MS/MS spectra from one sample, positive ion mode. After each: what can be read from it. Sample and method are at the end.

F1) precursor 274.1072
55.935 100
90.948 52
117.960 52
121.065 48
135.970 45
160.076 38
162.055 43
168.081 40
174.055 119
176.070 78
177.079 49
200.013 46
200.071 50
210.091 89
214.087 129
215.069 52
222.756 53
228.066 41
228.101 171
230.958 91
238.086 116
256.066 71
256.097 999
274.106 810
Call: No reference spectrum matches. Candidate ion formulas, none certain: C15H16NO4+ 0.92. If right, neutral C15H15NO4, [M+H]+. Assuming C15H16NO4+: fragment formulas: 256.097 C15H14NO3+, 238.086 C15H12NO2+, 228.066 C13H10NO3+, 214.087 C13H12NO2+, 210.091 C14H12NO+, 200.071 C12H10NO2+, 176.070 C10H10NO2+, 174.055 C10H8NO2+, 162.055 C9H8NO2+, 121.065 C8H9O+. Mass differences fit H2O to 256.097, 2 H2O to 238.086, C2H4O2 to 214.087. Elutes at 156 s.

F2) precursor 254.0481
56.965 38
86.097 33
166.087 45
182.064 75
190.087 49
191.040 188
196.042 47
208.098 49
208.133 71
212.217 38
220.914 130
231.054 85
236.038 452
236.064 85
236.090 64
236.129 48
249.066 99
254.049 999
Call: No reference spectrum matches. No formula scored well. Mass differences fit H2O to 236.038. Low-mass fragments fit 166.087 C9H12NO2+. Elutes at 157 s.

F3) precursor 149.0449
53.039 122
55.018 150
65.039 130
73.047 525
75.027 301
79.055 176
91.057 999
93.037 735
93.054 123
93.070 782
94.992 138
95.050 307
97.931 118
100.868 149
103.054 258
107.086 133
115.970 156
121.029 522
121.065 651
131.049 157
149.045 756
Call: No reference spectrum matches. No formula scored well. Low-mass fragments fit 95.050 C6H7O+, 93.054 C3H9O3+, 79.055 C6H7+, 55.018 C3H3O+. Elutes at 158 s.

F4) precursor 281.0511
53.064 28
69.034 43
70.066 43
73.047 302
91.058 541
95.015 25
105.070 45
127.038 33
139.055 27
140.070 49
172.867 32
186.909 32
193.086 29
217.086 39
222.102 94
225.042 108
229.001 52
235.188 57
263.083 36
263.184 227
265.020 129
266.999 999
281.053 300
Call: Likely siloxane background ion. Elutes at 158 s.

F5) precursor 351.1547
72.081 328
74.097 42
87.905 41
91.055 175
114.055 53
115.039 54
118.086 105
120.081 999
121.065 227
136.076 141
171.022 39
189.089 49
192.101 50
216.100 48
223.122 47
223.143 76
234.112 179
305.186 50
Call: Tentative composition C17H23N2O6+. This ion alone may not settle the call. Elutes at 159 s.
Annotated peaks: 72.081 C4H10N+; 74.097 C4H12N+; 91.055 C7H7+; 114.055 C5H8NO2+; 115.039 C5H7O3+; 118.086 C5H12NO2+; 120.081 C8H10N+; 121.065 C8H9O+; 136.076 C8H10NO+

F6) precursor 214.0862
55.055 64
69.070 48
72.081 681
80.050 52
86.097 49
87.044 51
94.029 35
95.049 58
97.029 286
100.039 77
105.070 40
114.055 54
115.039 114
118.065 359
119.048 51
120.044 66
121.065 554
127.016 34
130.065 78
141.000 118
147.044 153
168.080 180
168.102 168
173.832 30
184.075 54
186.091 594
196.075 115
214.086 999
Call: The ion is C13H12NO2+. Possibly formed in the source. Elutes at 160 s.
Annotated peaks: 55.055 C4H7+; 80.050 C5H6N+; 87.044 C4H7O2+; 94.029 C5H4NO+; 95.049 C6H7O+; 97.029 C5H5O2+; 100.039 C4H6NO2+; 105.070 C8H9+; 114.055 C5H8NO2+; 118.065 C8H8N+ (loss of C5H4O2); 119.048 C8H7O+ (loss of C5H5NO); 120.044 C7H6NO+ (loss of C6H6O); 121.065 C8H9O+ (loss of C5H3NO); 130.065 C9H8N+ (loss of C4H4O2); 147.044 C9H7O2+ (loss of C4H5N); 168.080 C12H10N+ (loss of CH2O2); 186.091 C12H12NO+ (loss of CO); 214.086 C13H12NO2+ (precursor)

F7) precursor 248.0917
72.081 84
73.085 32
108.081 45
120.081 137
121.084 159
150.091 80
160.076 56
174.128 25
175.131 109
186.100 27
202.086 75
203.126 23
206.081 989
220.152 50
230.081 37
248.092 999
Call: Tentative composition C13H14NO4+. Elutes at 161 s.
Annotated peaks: 108.081 C7H10N+; 120.081 C8H10N+; 150.091 C9H12NO+ (loss of C4H2O3); 160.076 C10H10NO+ (loss of C3H4O3); 202.086 C12H12NO2+ (loss of CH2O2); 206.081 C11H12NO3+ (loss of C2H2O); 248.092 C13H14NO4+ (precursor)

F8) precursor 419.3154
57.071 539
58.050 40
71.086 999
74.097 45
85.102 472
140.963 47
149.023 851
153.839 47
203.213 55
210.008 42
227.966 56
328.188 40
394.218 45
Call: Ion C26H43O4+, likely [M+H]+ of C26H42O4; structure open. Class: Benzene and substituted derivatives. Elutes at 161 s.
Chance of each structure for C26H42O4 [M+H]+: Diisononyl phthalate, CC(C)CCCCCCOC(=O)c1ccccc1C(=O)OCCCCCCC(C)C, p=0.30; Bis(3,5,5-trimethylhexyl) phthalate, CC(CCOC(=O)c1ccccc1C(=O)OCCC(C)CC(C)(C)C)CC(C)(C)C, p=0.05; bis(2,4-dimethylheptyl) benzene-1,2-dicarboxylate, CCCC(C)CC(C)COC(=O)c1ccccc1C(=O)OCC(C)CC(C)CCC, p=0.03; not listed, p=0.62
Annotated peaks: 57.071 C4H9+; 71.086 C5H11+; 85.102 C6H13+; 149.023 C8H5O3+

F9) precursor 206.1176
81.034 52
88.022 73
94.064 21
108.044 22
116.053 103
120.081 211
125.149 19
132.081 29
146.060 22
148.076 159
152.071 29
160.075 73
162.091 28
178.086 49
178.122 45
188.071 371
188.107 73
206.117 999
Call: The ion is C12H16NO2+. Elutes at 162 s.
Annotated peaks: 81.034 C5H5O+; 108.044 C6H6NO+ (loss of C6H10O); 120.081 C8H10N+ (loss of C4H6O2); 132.081 C9H10N+ (loss of C3H6O2); 146.060 C9H8NO+ (loss of C3H8O); 148.076 C9H10NO+ (loss of C3H6O); 152.071 C8H10NO2+ (loss of C4H6); 160.075 C10H10NO+ (loss of C2H6O); 162.091 C10H12NO+ (loss of C2H4O); 178.086 C10H12NO2+ (loss of C2H4); 178.122 C11H16NO+ (loss of CO); 188.107 C12H14NO+ (loss of H2O); 206.117 C12H16NO2+ (precursor)

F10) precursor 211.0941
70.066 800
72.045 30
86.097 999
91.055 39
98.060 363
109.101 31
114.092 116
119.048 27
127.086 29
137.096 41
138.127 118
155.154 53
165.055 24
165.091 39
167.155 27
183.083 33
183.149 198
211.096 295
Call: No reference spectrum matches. No formula scored well. Low-mass fragments fit 70.066 C4H8N+. Often a marker: 70.066 (proline immonium); isomers are possible. Elutes at 163 s.

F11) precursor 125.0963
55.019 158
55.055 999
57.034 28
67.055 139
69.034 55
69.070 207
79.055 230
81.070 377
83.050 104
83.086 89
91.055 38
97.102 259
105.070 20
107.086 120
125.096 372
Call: Ion C8H13O+, likely [M+H]+ of C8H12O; structure open. Elutes at 163 s.
Annotated peaks: 55.019 C3H3O+ (loss of C5H10); 55.055 C4H7+ (loss of C4H6O); 67.055 C5H7+ (loss of C3H6O); 69.034 C4H5O+ (loss of C4H8); 69.070 C5H9+ (loss of C3H4O); 79.055 C6H7+ (loss of C2H6O); 81.070 C6H9+ (loss of C2H4O); 83.050 C5H7O+ (loss of C3H6); 83.086 C6H11+ (loss of C2H2O); 97.102 C7H13+ (loss of CO); 107.086 C8H11+ (loss of H2O); 125.096 C8H13O+ (precursor)

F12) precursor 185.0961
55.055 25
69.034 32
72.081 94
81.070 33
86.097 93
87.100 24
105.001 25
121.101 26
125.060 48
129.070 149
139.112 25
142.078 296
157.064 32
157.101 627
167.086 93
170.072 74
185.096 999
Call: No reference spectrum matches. No formula scored well. Mass differences fit H2O to 167.086, CO to 157.101. Low-mass fragments fit 157.101 C12H13+, 69.034 C4H5O+. Elutes at 163 s.

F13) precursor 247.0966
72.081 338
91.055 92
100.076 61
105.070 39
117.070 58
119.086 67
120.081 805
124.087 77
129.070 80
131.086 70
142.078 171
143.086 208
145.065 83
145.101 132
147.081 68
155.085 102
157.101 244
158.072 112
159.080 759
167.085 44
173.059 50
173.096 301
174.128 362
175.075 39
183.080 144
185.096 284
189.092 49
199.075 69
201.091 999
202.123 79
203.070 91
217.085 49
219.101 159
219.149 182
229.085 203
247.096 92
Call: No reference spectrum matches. No formula scored well. Mass differences fit H2O to 229.085, CO to 219.101, CH2O2 to 201.091, C2H2O3 to 173.096. Low-mass fragments fit 159.080 C11H11O+, 157.101 C12H13+, 155.085 C12H11+, 145.101 C11H13+, 143.086 C11H11+, 131.086 C10H11+, 129.070 C10H9+, 124.087 C6H10N3+, 119.086 C9H11+, 117.070 C9H9+, 100.076 C5H10NO+, 91.055 C7H7+, 72.081 C4H10N+. Elutes at 166 s.

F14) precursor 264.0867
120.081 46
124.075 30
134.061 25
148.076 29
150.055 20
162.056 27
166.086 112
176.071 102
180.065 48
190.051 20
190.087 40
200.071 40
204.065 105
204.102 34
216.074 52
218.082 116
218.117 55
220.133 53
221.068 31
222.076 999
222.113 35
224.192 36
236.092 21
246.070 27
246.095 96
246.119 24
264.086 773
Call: Ion C13H14NO5+, likely [M+H]+ of C13H13NO5; structure open. Elutes at 167 s.
Annotated peaks: 120.081 C8H10N+; 166.086 C9H12NO2+ (loss of C4H2O3); 176.071 C10H10NO2+ (loss of C3H4O3); 204.065 C11H10NO3+ (loss of C2H4O2); 218.082 C12H12NO3+ (loss of CH2O2); 222.076 C11H12NO4+ (loss of C2H2O); 264.086 C13H14NO5+ (precursor)

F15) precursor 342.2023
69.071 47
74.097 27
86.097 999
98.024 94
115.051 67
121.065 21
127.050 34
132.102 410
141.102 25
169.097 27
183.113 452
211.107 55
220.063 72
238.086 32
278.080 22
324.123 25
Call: Ion C16H28N3O5+, likely [M+H]+ of C16H27N3O5; structure open. Elutes at 169 s.
Chance of each structure for C16H27N3O5 [M+H]+: CC(C)CC(NC(=O)C(NC(=O)C1CCC(=O)N1)C(C)C)C(=O)O (in silico), p=0.09; CCC(C)C(NC(=O)C(NC(=O)C1CCC(=O)N1)C(C)C)C(=O)O (in silico), p=0.04; not listed, p=0.87
Annotated peaks: 69.071 C5H9+; 86.097 C5H12N+; 98.024 C4H4NO2+; 115.051 C4H7N2O2+; 132.102 C6H14NO2+; 183.113 C9H15N2O2+; 211.107 C10H15N2O3+

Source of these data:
Listed for the study as a whole: Botrytis cinerea, Bacillus subtilis
Instrument: Q Exactive HF
Study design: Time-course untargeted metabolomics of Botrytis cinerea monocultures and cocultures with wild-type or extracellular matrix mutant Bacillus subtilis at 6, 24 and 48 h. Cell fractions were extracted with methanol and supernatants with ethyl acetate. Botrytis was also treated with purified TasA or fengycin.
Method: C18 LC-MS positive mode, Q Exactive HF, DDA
Data set: Botrytis-Bacillus - Interaction
MassIVE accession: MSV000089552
